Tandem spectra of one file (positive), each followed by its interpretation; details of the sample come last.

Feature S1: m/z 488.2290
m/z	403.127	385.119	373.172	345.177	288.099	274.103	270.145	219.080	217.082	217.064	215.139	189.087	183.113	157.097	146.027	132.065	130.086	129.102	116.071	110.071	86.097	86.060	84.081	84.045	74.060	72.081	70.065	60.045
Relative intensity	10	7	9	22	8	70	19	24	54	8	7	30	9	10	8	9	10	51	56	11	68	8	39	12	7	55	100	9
assignment	-	C23H17N2O4+ (loss of C4H13N3)	-	C17H23N5O3+•	C14H14N3O4+	-	C12H20N3O4+	C16H11O+	-	-	C10H19N2O3+	C7H13N2O4+	C9H15N2O2+	C7H13N2O2+	-	C5H10NO3+	C6H12NO2+	C6H13N2O+	C5H10NO2+	C5H8N3+	C5H12N+	C4H8NO+	C5H10N+	C4H6NO+	C3H8NO+	C4H10N+	C4H8N+	C2H6NO+
Which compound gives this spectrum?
Best ion formula, uncertain: C27H30N5O4+. The call may need more than this one scan. RT = 1.4 min.
Structure candidates for C27H29N5O4 [M+H]+, most likely first: NC(Cc1c[nH]c2ccccc12)C(=O)NC(Cc1c[nH]c2ccccc12)C(=O)N1CCCC1C(=O)O, p=0.38; other, p=0.62

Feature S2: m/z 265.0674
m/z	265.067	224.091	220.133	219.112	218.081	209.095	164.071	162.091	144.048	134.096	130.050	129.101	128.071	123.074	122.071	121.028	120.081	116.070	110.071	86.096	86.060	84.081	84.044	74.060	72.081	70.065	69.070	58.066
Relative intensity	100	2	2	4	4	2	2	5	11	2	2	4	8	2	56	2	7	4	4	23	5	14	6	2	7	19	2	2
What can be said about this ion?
Low-mass fragments fit 116.070 C5H10NO2+, 110.071 C5H8N3+. RT = 1.4 min

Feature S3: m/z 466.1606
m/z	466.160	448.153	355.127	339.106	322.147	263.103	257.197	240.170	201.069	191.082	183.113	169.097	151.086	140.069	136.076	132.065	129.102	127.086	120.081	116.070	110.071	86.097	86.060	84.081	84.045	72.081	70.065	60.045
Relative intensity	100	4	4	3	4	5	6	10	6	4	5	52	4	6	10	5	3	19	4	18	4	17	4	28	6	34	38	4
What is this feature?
Candidate ion formulas, none certain: C24H24N3O7+, score 0.61; C19H29N3NaO7S+, score 0.08. If right, neutral C24H23N3O7, [M+H]+. Under C24H24N3O7+: peaks explained: 448.153 C24H22N3O6+, 355.127 C19H19N2O5+, 263.103 C13H15N2O4+, 201.069 C16H9+, 191.082 C10H11N2O2+, 183.113 C9H15N2O2+, 169.097 C8H13N2O2+, 151.086 C8H11N2O+, 136.076 C8H10NO+, 132.065 C5H10NO3+, 129.102 C6H13N2O+, 127.086 C6H11N2O+, 120.081 C8H10N+, 116.070 C5H10NO2+, 110.071 C5H8N3+, 86.097 C5H12N+, 86.060 C4H8NO+, 84.081 C5H10N+, 84.045 C4H6NO+, 72.081 C4H10N+, 70.065 C4H8N+, 60.045 C2H6NO+. RT = 1.4 min

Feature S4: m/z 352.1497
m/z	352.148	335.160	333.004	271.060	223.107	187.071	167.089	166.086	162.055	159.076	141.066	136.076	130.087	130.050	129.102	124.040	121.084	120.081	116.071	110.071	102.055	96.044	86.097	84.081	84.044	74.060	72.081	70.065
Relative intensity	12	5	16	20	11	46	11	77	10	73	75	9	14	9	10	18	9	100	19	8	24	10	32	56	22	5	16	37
assignment	C16H22N3O6+ precursor	-	-	-	C11H15N2O3+ (loss of C5H7NO3)	C7H11N2O4+ (loss of C9H11NO2)	-	C9H12NO2+ (loss of C7H10N2O4)	C9H8NO2+ (loss of C7H14N2O4)	C6H11N2O3+ (loss of C10H11NO3)	C6H9N2O2+	C8H10NO+	C6H12NO2+	C5H8NO3+	C6H13N2O+	C6H6NO2+	-	C8H10N+	C5H10NO2+	C5H8N3+	C4H8NO2+	C5H6NO+	C5H12N+	C5H10N+	C4H6NO+	C3H8NO+	C4H10N+	C4H8N+
Best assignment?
Tentatively Gly-Glu-Phe, NCC(=O)NC(CCC(=O)O)C(=O)NC(Cc1ccccc1)C(=O)O or a related isomer (C16H21N3O6, [M+H]+). RT = 1.4 min.
Structure candidates for C16H21N3O6 [M+H]+, most likely first: Gly-Glu-Phe, NCC(=O)NC(CCC(=O)O)C(=O)NC(Cc1ccccc1)C(=O)O, p=0.65; Glu-Gly-Phe, NC(CCC(=O)O)C(=O)NCC(=O)NC(Cc1ccccc1)C(=O)O, p=0.04; other, p=0.31

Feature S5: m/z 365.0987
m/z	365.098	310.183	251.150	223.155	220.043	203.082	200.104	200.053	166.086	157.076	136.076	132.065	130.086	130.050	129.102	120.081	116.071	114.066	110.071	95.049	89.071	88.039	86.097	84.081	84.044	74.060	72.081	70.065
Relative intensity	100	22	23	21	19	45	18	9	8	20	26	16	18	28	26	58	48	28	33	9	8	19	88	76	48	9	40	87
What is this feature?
Low-mass fragments fit 157.076 C10H9N2+, 132.065 C5H10NO3+, 130.050 C5H8NO3+, 120.081 C8H10N+, 116.071 C5H10NO2+, 89.071 C3H9N2O+, 88.039 C3H6NO2+, 86.097 C5H12N+, 84.081 C5H10N+, 84.044 C4H6NO+, 74.060 C3H8NO+, 72.081 C4H10N+, 70.065 C4H8N+. RT = 1.4 min

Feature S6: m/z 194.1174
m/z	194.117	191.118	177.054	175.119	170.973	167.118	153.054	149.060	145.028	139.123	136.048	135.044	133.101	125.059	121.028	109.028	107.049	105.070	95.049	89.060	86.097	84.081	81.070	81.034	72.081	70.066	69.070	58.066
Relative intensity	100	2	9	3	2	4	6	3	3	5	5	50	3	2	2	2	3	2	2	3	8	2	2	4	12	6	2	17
assignment	C11H16NO2+ precursor	-	-	-	-	-	-	C9H9O2+ (loss of C2H7N)	-	-	-	C8H7O2+ (loss of C3H9N)	C10H13+ (loss of CH3NO2)	-	-	-	C7H7O+ (loss of C4H9NO)	-	C6H7O+ (loss of C5H9NO)	-	C5H12N+ (loss of C6H4O2)	C5H10N+ (loss of C6H6O2)	-	C5H5O+ (loss of C6H11NO)	C4H10N+ (loss of C7H6O2)	C4H8N+ (loss of C7H8O2)	C5H9+ (loss of C6H7NO2)	C3H8N+ (loss of C8H8O2)
Identity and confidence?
Ion C11H16NO2+, likely [M+H]+ of C11H15NO2; structure open. RT = 1.4 min

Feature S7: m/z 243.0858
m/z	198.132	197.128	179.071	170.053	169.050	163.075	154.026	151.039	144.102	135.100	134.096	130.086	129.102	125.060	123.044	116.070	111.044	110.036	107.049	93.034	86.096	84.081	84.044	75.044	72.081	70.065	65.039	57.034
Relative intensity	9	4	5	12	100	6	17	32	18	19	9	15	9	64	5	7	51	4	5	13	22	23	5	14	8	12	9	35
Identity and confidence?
Losses from the precursor: C5H8O4 to 111.044. Low-mass fragments fit 84.081 C5H10N+, 75.044 C3H7O2+, 72.081 C4H10N+, 70.065 C4H8N+, 65.039 C5H5+, 57.034 C3H5O+. RT = 1.4 min

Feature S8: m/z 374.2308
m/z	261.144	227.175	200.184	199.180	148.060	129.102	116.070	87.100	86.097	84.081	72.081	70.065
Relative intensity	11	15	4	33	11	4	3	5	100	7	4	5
assignment	C11H21N2O5+ (loss of C6H11NO)	C12H23N2O2+ (loss of C5H9NO4)	-	C11H23N2O+ (loss of C6H9NO5)	C5H10NO4+	C6H13N2O+	-	-	C5H12N+	C5H10N+	-	C4H8N+
Identity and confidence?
Tentatively Ile-Ile-Glu, CCC(C)C(N)C(=O)NC(C(=O)NC(CCC(=O)O)C(=O)O)C(C)CC or a related isomer (C17H31N3O6, [M+H]+). RT = 1.4 min.
Structure candidates for C17H31N3O6 [M+H]+, most likely first: Ile-Ile-Glu, CCC(C)C(N)C(=O)NC(C(=O)NC(CCC(=O)O)C(=O)O)C(C)CC, p=0.17; Leu-Leu-Glu, CC(C)CC(N)C(=O)NC(CC(C)C)C(=O)NC(CCC(=O)O)C(=O)O, p=0.10; Ile-Leu-Glu, CCC(C)C(N)C(=O)NC(CC(C)C)C(=O)NC(CCC(=O)O)C(=O)O, p=0.07; Leu-Ile-Glu, CCC(C)C(NC(=O)C(N)CC(C)C)C(=O)NC(CCC(=O)O)C(=O)O, p=0.05; other, p=0.61

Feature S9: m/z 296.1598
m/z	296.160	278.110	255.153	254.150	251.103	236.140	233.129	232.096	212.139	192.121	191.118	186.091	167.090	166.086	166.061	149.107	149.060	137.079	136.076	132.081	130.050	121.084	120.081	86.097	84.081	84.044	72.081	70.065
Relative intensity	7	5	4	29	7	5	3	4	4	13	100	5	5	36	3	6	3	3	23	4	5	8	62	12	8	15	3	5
assignment	C14H22N3O4+ precursor	-	-	C12H20N3O3+ (loss of C2H2O)	C12H15N2O4+ (loss of C2H7N)	C12H18N3O2+ (loss of C2H4O2)	-	C13H14NO3+ (loss of CH8N2O)	-	-	C11H15N2O+ (loss of C3H7NO3)	C12H12NO+ (loss of C2H10N2O3)	-	C9H12NO2+ (loss of C5H10N2O2)	-	C9H13N2+ (loss of C5H9NO4)	-	-	C8H10NO+ (loss of C6H12N2O3)	C9H10N+ (loss of C5H12N2O4)	C5H8NO3+ (loss of C9H14N2O)	-	C8H10N+ (loss of C6H12N2O4)	C5H12N+	C5H10N+	C4H6NO+	-	C4H8N+
Annotation?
Ion C14H22N3O4+, likely [M+NH4]+ of C14H18N2O4; structure open. RT = 1.4 min.
Structure candidates for C14H18N2O4 [M+NH4]+, most likely first: 2-(2-acetamidopropanoylamino)-3-phenylpropanoic acid, CC(=O)NC(C)C(=O)NC(Cc1ccccc1)C(=O)O, p=0.10; other, p=0.90

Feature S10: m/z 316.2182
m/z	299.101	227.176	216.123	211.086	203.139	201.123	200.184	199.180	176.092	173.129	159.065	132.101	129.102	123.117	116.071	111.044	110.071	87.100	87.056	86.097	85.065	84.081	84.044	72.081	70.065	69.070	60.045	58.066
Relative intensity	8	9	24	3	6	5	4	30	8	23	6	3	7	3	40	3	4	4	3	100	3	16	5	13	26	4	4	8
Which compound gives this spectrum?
Low-mass fragments fit 116.071 C5H10NO2+, 86.097 C5H12N+, 84.081 C5H10N+, 84.044 C4H6NO+, 72.081 C4H10N+, 70.065 C4H8N+, 58.066 C3H8N+. RT = 1.4 min

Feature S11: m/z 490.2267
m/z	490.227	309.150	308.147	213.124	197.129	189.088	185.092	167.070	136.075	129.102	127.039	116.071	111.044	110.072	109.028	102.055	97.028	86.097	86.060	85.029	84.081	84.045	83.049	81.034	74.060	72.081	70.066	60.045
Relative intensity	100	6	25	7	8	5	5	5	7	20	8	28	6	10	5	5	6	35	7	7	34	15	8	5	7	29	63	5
assignment	C22H36NO11+ precursor	-	-	-	-	-	-	C9H11O3+	C8H10NO+	-	C6H7O3+	C5H10NO2+	C6H7O2+	-	C6H5O2+	C4H8NO2+	C5H5O2+	C5H12N+	C4H8NO+	C4H5O2+	C5H10N+	C4H6NO+	C5H7O+	C5H5O+	C3H8NO+	C4H10N+	C4H8N+	C2H6NO+
Best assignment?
Ion formula C22H36NO11+; adduct and structure open. This scan alone may not settle the call. RT = 1.4 min.
Structure candidates, most likely first: C=CC1C(OC2OC(CO)C(O)C(O)C2O)OC=C(C(=O)OC)C1CC(=O)OCC[N+](C)(C)C as [M]+ (in silico), p=0.12; C=C(C)CCOC(=O)CC1C(C(=O)OC)=COC(OC2OC(CO)C(O)C(O)C2O)C1=CC as [M+NH4]+, p=0.11; other, p=0.77

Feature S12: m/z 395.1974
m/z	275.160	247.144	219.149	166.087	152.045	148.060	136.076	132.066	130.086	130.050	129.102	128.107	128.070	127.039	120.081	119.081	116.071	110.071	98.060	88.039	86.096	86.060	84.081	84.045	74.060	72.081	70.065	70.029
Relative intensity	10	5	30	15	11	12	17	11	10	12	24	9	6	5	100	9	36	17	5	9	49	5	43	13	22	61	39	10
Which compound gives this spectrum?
Candidate ion formulas, none certain: C23H27N2O4+, score 0.11. Low-mass fragments fit 132.066 C5H10NO3+, 130.050 C5H8NO3+, 120.081 C8H10N+, 119.081 C4H11N2O2+, 116.071 C5H10NO2+, 88.039 C3H6NO2+, 86.096 C5H12N+, 86.060 C4H8NO+, 84.081 C5H10N+, 84.045 C4H6NO+, 74.060 C3H8NO+, 72.081 C4H10N+, 70.065 C4H8N+, 70.029 C3H4NO+. RT = 1.4 min

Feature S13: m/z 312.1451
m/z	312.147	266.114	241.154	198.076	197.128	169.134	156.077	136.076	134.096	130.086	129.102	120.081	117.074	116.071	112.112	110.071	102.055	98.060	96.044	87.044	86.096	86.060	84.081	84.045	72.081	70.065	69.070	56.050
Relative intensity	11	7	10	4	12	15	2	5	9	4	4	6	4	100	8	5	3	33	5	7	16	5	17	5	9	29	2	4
assignment	C15H22NO6+ precursor	-	-	C9H12NO4+ (loss of C6H10O2)	-	-	-	C8H10NO+ (loss of C7H12O5)	C9H12N+ (loss of C6H10O6)	-	-	C8H10N+ (loss of C7H12O6)	-	C5H10NO2+ (loss of C10H12O4)	C7H14N+	-	-	C5H8NO+	C5H6NO+	C4H7O2+	C5H12N+	C4H8NO+	C5H10N+	C4H6NO+	C4H10N+	C4H8N+	-	-
Annotation?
Best ion formula, uncertain: C15H22NO6+. This scan alone may not settle the call. RT = 1.5 min

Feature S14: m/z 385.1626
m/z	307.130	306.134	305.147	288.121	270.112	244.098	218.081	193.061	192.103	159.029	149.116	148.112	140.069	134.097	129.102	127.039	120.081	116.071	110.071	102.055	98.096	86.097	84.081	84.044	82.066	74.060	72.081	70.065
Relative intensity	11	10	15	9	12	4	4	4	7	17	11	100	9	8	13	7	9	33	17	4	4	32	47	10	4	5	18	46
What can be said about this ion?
Low-mass fragments fit 148.112 C10H14N+, 134.097 C9H12N+, 127.039 C6H7O3+, 120.081 C8H10N+, 116.071 C5H10NO2+, 86.097 C5H12N+, 84.081 C5H10N+, 84.044 C4H6NO+, 72.081 C4H10N+, 70.065 C4H8N+. RT = 1.5 min

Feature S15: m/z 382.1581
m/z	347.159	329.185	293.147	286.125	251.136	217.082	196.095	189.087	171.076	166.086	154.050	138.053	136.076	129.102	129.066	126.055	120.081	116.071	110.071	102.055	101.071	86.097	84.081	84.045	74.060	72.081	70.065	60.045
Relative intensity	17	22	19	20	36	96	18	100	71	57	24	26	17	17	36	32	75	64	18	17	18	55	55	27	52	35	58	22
assignment	-	-	-	-	-	C8H13N2O5+ (loss of C9H11NO2)	-	C7H13N2O4+ (loss of C10H11NO3)	C7H11N2O3+	C9H12NO2+	C7H8NO3+	-	C8H10NO+	C6H13N2O+	C5H9N2O2+	C6H8NO2+	C8H10N+	C5H10NO2+	C5H8N3+	C4H8NO2+	C4H9N2O+	C5H12N+	C5H10N+	C4H6NO+	C3H8NO+	C4H10N+	C4H8N+	C2H6NO+
Which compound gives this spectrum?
Tentatively Asp-Thr-Phe, CC(O)C(NC(=O)C(N)CC(=O)O)C(=O)NC(Cc1ccccc1)C(=O)O or a related isomer (C17H23N3O7, [M+H]+). RT = 1.5 min.
Structure candidates for C17H23N3O7 [M+H]+, most likely first: Thr-Asp-Phe, CC(O)C(N)C(=O)NC(CC(=O)O)C(=O)NC(Cc1ccccc1)C(=O)O, p=0.13; Asp-Thr-Phe, CC(O)C(NC(=O)C(N)CC(=O)O)C(=O)NC(Cc1ccccc1)C(=O)O, p=0.05; other, p=0.82

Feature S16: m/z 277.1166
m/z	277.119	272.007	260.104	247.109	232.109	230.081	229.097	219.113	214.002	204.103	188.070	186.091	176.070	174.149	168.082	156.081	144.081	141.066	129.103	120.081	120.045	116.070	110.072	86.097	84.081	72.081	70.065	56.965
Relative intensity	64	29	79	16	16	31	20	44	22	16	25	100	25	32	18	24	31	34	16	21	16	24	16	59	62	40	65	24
assignment	C14H17N2O4+ precursor	-	-	C13H15N2O3+ (loss of CH2O)	-	C13H12NO3+ (loss of CH5NO)	C13H13N2O2+ (loss of CH4O2)	C12H15N2O2+ (loss of C2H2O2)	-	C12H14NO2+ (loss of C2H3NO2)	C11H10NO2+ (loss of C3H7NO2)	C12H12NO+ (loss of C2H5NO3)	C10H10NO2+ (loss of C4H7NO2)	-	C12H10N+ (loss of C2H7NO4)	C11H10N+ (loss of C3H7NO4)	C10H10N+ (loss of C4H7NO4)	C6H9N2O2+ (loss of C8H8O2)	C6H13N2O+ (loss of C8H4O3)	C8H10N+ (loss of C6H7NO4)	C7H6NO+ (loss of C7H11NO3)	C5H10NO2+ (loss of C9H7NO2)	-	C5H12N+ (loss of C9H5NO4)	C5H10N+ (loss of C9H7NO4)	C4H10N+	C4H8N+	-
Which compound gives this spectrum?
Ion C14H17N2O4+, likely [M+H]+ of C14H16N2O4; structure open. RT = 1.5 min

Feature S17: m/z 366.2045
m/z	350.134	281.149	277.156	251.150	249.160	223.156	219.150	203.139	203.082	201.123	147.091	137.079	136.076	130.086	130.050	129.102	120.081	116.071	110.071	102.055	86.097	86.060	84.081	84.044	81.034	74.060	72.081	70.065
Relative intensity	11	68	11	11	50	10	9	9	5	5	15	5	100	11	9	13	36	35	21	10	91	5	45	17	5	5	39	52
assignment	-	C14H21N2O4+ (loss of C4H7NO)	C15H21N2O3+ (loss of C3H7NO2)	C14H21NO3+•	C14H21N2O2+ (loss of C4H7NO3)	-	C13H19N2O+ (loss of C5H9NO4)	C9H19N2O3+ (loss of C9H9NO2)	C11H11N2O2+ (loss of C7H17NO3)	C9H17N2O3+ (loss of C9H11NO2)	C9H11N2+	-	C8H10NO+	C6H12NO2+	C5H8NO3+	C6H13N2O+	C8H10N+	C5H10NO2+	C5H8N3+	C4H8NO2+	C5H12N+	C4H8NO+	C5H10N+	C4H6NO+	C5H5O+	C3H8NO+	C4H10N+	C4H8N+
Annotation?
Tentatively Tyr-Ile-Ala, CCC(C)C(NC(=O)C(N)Cc1ccc(O)cc1)C(=O)NC(C)C(=O)O or a related isomer (C18H27N3O5, [M+H]+). RT = 1.5 min

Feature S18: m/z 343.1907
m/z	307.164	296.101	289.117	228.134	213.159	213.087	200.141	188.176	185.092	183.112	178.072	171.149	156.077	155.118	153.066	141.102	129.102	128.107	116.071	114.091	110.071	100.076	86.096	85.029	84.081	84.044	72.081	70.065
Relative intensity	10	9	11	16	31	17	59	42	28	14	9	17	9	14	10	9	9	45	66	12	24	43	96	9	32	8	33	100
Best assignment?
Low-mass fragments fit 155.118 C8H15N2O+, 116.071 C5H10NO2+, 86.096 C5H12N+, 85.029 C4H5O2+, 84.081 C5H10N+, 84.044 C4H6NO+, 72.081 C4H10N+, 70.065 C4H8N+. RT = 1.5 min

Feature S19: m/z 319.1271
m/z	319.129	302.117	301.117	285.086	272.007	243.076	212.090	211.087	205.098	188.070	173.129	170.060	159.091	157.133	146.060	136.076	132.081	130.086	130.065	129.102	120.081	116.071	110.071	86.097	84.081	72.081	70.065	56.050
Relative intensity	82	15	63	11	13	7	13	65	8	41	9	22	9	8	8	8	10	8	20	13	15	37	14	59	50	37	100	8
assignment	C16H19N2O5+ precursor	-	C16H17N2O4+ (loss of H2O)	C15H13N2O4+ (loss of CH6O)	-	C13H11N2O3+ (loss of C3H8O2)	-	C13H11N2O+ (loss of C3H8O4)	C11H13N2O2+ (loss of C5H6O3)	C11H10NO2+ (loss of C5H9NO3)	-	C11H8NO+ (loss of C5H11NO4)	C10H11N2+ (loss of C6H8O5)	-	C9H8NO+ (loss of C7H11NO4)	C8H10NO+ (loss of C8H9NO4)	C9H10N+ (loss of C7H9NO5)	C6H12NO2+ (loss of C10H7NO3)	C9H8N+ (loss of C7H11NO5)	C6H13N2O+ (loss of C10H6O4)	C8H10N+ (loss of C8H9NO5)	C5H10NO2+	-	C5H12N+	C5H10N+	C4H10N+	C4H8N+	C3H6N+
What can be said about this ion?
Ion C16H19N2O5+, likely [M+H]+ of C16H18N2O5; structure open. This scan alone may not settle the call. RT = 1.5 min.
Structure candidates for C16H18N2O5 [M+H]+, most likely first: 1-(9H-pyrido[3,4-b]indol-1-yl)pentane-1,2,3,4,5-pentol, OCC(O)C(O)C(O)C(O)c1nccc2c1[nH]c1ccccc12 (in silico), p=0.07; OCc1cc2c([nH]c3ccccc32)c(C(O)C(O)C(O)CO)n1, p=0.04; 1-(1H-perimidin-2-yl)pentane-1,2,3,4,5-pentol, OCC(O)C(O)C(O)C(O)C1=Nc2cccc3cccc(c23)N1, p=0.03; other, p=0.86

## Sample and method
Sample origin: Mus musculus
Mass spectrometer: Q Exactive
Preparation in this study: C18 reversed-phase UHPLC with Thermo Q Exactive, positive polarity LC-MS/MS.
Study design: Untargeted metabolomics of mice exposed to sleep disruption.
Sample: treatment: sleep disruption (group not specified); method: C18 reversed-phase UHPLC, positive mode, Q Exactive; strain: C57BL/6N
Study: ONR MouseStudy
Tags: Sleep disruption
Repository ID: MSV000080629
